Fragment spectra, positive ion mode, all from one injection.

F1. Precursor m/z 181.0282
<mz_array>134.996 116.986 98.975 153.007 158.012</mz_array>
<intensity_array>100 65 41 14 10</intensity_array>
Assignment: Likely calcium adduct ion: CaC9H10Na+. (p = 0.95). Retention time: 0.3 min.

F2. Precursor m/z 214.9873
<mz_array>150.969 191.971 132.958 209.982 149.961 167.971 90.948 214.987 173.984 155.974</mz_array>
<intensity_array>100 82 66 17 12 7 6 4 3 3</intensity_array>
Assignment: Reads as inorganic or metal-containing ion. (p = 0.80). Retention time: 0.3 min.

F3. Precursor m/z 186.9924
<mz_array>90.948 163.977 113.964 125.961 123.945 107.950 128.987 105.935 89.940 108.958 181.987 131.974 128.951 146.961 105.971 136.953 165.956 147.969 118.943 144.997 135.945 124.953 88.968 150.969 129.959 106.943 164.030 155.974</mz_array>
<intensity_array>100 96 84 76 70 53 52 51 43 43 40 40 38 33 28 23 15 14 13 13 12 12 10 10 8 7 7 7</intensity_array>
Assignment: Reads as inorganic or metal-containing ion. (p = 0.80). Retention time: 0.3 min.

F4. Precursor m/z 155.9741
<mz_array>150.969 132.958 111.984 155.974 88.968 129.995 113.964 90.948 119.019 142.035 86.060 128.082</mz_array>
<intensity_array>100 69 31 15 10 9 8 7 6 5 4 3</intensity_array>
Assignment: Reads as inorganic or metal-containing ion. (p = 0.80). Retention time: 0.4 min.

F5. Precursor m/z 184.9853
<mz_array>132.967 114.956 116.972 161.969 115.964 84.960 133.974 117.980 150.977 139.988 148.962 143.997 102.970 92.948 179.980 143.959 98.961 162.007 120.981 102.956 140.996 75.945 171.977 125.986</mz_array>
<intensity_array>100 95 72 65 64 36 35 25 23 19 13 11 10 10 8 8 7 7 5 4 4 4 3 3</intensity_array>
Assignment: Reads as inorganic or metal-containing ion. (p = 0.80). Retention time: 1.1 min.

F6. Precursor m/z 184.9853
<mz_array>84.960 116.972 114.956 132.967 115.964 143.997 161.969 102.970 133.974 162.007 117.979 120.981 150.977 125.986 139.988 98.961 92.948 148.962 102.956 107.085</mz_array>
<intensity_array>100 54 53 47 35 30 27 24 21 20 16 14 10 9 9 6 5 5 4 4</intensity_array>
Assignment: Reads as inorganic or metal-containing ion. (p = 0.80). Retention time: 1.7 min.

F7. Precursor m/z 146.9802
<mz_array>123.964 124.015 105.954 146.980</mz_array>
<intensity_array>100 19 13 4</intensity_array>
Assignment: Reads as inorganic or metal-containing ion. (p = 0.65). Retention time: 2.6 min.

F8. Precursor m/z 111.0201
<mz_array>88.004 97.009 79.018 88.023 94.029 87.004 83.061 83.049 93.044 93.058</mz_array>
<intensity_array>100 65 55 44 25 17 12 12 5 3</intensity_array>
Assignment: No annotation. Retention time: 3.3 min.

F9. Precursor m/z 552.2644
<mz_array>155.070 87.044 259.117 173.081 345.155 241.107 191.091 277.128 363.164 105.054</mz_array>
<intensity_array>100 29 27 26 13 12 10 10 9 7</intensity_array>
<ann>"C8H11O3+" "C4H7O2+" "C12H19O6+" "C8H13O4+" "C16H25O8+" "C12H17O5+" "C8H15O5+" "C12H21O7+" "C16H27O9+" "C4H9O3+"</ann>
Assignment: [M+NH4]+ of C24H38O13, probably CC(O)CC(=O)OC(C)CC(=O)OC(C)CC(=O)OC(C)CC(=O)OC(C)CC(=O)OC(C)CC(=O)O. (p = 0.76). Retention time: 3.8 min.
Candidates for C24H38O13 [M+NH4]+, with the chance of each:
0.76 CC(O)CC(=O)OC(C)CC(=O)OC(C)CC(=O)OC(C)CC(=O)OC(C)CC(=O)OC(C)CC(=O)O
0.24 something else

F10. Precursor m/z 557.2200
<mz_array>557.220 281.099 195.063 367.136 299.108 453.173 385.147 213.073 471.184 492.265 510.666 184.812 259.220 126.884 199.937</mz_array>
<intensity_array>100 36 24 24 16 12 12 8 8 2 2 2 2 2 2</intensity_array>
<ann>"precursor" "C12H18NaO6+" "C8H12NaO4+" "C16H24NaO8+" "C12H20NaO7+" "" "" "C8H14NaO5+" "" "" "" "" "" "" ""</ann>
Assignment: [M+Na]+ of C24H38O13, probably CC(O)CC(=O)OC(C)CC(=O)OC(C)CC(=O)OC(C)CC(=O)OC(C)CC(=O)OC(C)CC(=O)O. Likely class: Carboxylic acids and derivatives. (p = 0.79). Retention time: 3.8 min.
Candidates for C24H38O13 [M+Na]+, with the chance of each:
0.79 CC(O)CC(=O)OC(C)CC(=O)OC(C)CC(=O)OC(C)CC(=O)OC(C)CC(=O)OC(C)CC(=O)O
0.21 something else

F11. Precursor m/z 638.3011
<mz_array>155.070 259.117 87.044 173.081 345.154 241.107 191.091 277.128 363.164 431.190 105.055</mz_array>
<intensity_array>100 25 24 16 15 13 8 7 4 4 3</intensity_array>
<ann>"C8H11O3+" "C12H19O6+" "C4H7O2+" "C8H13O4+" "C16H25O8+" "C12H17O5+" "C8H15O5+" "C12H21O7+" "C16H27O9+" "" ""</ann>
Assignment: [M+NH4]+ of C28H44O15, probably CC(O)CC(=O)OC(C)CC(=O)OC(C)CC(=O)OC(C)CC(=O)OC(C)CC(=O)OC(C)CC(=O)OC(C)CC(=O)O. Likely class: Carboxylic acids and derivatives. (p = 0.75). Retention time: 4.0 min.
Candidates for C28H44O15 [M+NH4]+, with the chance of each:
0.75 CC(O)CC(=O)OC(C)CC(=O)OC(C)CC(=O)OC(C)CC(=O)OC(C)CC(=O)OC(C)CC(=O)OC(C)CC(=O)O
0.25 something else

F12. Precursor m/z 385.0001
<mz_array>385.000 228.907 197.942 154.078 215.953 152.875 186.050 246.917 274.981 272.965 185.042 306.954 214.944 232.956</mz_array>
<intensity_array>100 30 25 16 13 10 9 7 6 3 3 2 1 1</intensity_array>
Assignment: Reads as inorganic or metal-containing ion. (p = 0.80). Retention time: 4.4 min.

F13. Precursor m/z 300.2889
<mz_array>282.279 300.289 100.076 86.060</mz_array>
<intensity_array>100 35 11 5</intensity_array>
<ann>"C18H36NO+ loss of H2O" "precursor" "C5H10NO+" "C4H8NO+"</ann>
Assignment: A weak lead: SPB 18:1;O2, C18H37NO2, [M+H]+. (p = 0.59). Retention time: 4.7 min.

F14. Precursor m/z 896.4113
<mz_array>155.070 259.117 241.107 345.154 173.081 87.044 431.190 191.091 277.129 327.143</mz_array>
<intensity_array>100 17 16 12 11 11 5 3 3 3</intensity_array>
<ann>"C8H11O3+" "C12H19O6+" "C12H17O5+" "C16H25O8+" "C8H13O4+" "C4H7O2+" "C20H31O10+" "" "" ""</ann>
Assignment: [M+NH4]+ of C40H62O21, probably CC(O)CC(=O)OC(C)CC(=O)OC(C)CC(=O)OC(C)CC(=O)OC(C)CC(=O)OC(C)CC(=O)OC(C)CC(=O)OC(C)CC(=O)OC(C)CC(=O)OC(C)CC(=O)O. Likely class: Carboxylic acids and derivatives. (p = 0.72). Retention time: 4.7 min.
Candidates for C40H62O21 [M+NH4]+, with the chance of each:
0.72 CC(O)CC(=O)OC(C)CC(=O)OC(C)CC(=O)OC(C)CC(=O)OC(C)CC(=O)OC(C)CC(=O)OC(C)CC(=O)OC(C)CC(=O)OC(C)CC(=O)OC(C)CC(=O)O
0.28 something else

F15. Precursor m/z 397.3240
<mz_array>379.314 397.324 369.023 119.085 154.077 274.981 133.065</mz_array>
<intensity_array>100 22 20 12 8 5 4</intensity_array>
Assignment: Tentative formulas, best first: C23H45N2OS+ 0.31. Losses from the precursor: H2O to 379.314. Low-mass fragments fit 119.085 C9H11+. Retention time: 4.9 min.

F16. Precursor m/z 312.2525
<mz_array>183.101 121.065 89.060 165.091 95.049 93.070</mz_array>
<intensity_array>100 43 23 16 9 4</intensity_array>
<ann>"C10H15O3+ (piece *c1ccc(OCCOCCO)cc1)" "C8H9O+" "" "C10H13O2+" "C6H7O+" ""</ann>
Assignment: [M+NH4]+ of C18H30O3, probably NP-40, CC(C)(C)CC(C)(C)c1ccc(OCCOCCO)cc1. (p = 0.75). Retention time: 5.3 min.
Candidates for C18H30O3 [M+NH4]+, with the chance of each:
0.75 NP-40, CC(C)(C)CC(C)(C)c1ccc(OCCOCCO)cc1
0.25 something else

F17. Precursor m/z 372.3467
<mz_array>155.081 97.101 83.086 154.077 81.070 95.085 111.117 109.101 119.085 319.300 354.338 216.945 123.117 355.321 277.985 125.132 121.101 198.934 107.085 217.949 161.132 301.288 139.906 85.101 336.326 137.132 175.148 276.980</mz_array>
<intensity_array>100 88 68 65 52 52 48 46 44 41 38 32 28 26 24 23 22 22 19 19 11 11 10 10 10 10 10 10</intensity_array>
<ann>"" "C7H13+" "C6H11+" "" "C6H9+" "C7H11+" "C8H15+" "C8H13+" "C9H11+" "C22H39O+ loss of 2 H2O + NH3" "C22H44NO2+ loss of H2O" "" "C9H15+" "C22H43O3+ loss of NH3" "" "C9H17+" "C9H13+" "" "C8H11+" "" "C12H17+" "C22H37+ loss of H9NO3" "" "C6H13+" "C22H42NO+ loss of 2 H2O" "C10H17+" "C13H19+" ""</ann>
Assignment: Ion formula C22H46NO3+; adduct and structure open. (p = 0.99). Retention time: 5.4 min.

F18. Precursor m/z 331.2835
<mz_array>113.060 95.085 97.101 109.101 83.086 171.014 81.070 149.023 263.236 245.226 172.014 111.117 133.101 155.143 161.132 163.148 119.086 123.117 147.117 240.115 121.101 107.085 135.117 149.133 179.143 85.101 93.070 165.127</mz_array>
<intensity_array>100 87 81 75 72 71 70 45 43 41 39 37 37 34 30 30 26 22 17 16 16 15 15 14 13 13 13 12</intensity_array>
<ann>"C6H9O2+" "C7H11+" "C7H13+" "C8H13+" "C6H11+" "" "C6H9+" "" "C18H31O+ loss of CH8O3" "C18H29+ loss of CH10O4" "" "C8H15+" "C10H13+" "C10H19O+" "C12H17+" "C12H19+" "C9H11+" "C9H15+" "C11H15+" "" "C9H13+" "C8H11+" "C10H15+" "C11H17+" "C12H19O+" "C6H13+" "C7H9+" "C11H17O+"</ann>
Assignment: Best ion formula, uncertain: C19H39O4+. (p = 0.90). Retention time: 5.6 min.

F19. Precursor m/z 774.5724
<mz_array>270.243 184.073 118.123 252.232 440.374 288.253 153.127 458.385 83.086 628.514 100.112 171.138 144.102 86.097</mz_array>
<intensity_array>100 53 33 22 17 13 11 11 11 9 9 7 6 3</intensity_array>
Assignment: Low-mass fragments fit 171.138 C10H19O2+, 144.102 C7H14NO2+, 118.123 C6H16NO+, 100.112 C6H14N+, 83.086 C6H11+. Retention time: 7.0 min.

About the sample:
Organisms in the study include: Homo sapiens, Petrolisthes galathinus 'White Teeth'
MS platform: Q Exactive
Study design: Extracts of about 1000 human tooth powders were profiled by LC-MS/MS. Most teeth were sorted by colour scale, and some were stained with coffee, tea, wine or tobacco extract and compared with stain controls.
Extract: methanol-water (1:1)
Method: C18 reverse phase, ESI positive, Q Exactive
Title: phase2 1000 teeth
